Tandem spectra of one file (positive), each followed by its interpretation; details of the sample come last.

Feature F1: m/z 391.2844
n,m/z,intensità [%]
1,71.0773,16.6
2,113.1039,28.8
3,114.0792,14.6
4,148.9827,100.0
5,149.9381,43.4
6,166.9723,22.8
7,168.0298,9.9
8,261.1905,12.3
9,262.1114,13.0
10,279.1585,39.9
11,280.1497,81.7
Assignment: Ion formula probably C24H39O4+. Much of the strong signal is not assigned to this ion. It comes off at 1913 s.

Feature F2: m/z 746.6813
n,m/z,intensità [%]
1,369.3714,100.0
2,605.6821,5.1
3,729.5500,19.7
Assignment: Ion formula probably C51H88NO2+. This scan alone may not settle the call. It comes off at 1793 s.

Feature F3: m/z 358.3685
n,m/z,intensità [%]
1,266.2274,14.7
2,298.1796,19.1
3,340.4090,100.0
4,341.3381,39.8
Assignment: Ion formula probably C22H48NO2+. It comes off at 2012 s.

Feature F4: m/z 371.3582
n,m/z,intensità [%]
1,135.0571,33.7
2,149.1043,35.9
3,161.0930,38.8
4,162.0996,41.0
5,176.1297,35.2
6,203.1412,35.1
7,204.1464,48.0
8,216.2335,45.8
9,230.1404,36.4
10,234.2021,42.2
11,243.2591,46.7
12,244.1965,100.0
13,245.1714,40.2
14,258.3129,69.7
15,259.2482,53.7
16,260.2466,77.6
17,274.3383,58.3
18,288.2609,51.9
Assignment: Ion formula probably C27H45+. What was isolated is the M+2 isotope of that ion. It comes off at 1730 s.

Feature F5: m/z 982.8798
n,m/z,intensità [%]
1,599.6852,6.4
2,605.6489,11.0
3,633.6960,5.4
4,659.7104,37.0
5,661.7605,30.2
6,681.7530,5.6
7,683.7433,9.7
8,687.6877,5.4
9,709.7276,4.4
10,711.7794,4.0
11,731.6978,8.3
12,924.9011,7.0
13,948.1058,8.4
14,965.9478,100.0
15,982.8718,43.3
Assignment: Ion formula probably C63H116NO6+. It comes off at 1768 s.

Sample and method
Sample origin: Homo sapiens
MS platform: LTQ Orbitrap Velos
Study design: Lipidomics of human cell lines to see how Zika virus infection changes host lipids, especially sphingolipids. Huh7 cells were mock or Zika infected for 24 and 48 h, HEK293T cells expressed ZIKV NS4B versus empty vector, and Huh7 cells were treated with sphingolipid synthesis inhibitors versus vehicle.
Method: positive ion mode lipidomics, LC-MS/MS
Dose: 5 uM
Material: cultured cells (lipid extract)
Strain: Huh7 cell line
Time: 72 h
Title: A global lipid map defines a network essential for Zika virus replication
Tags: lipidomics, Zika virus
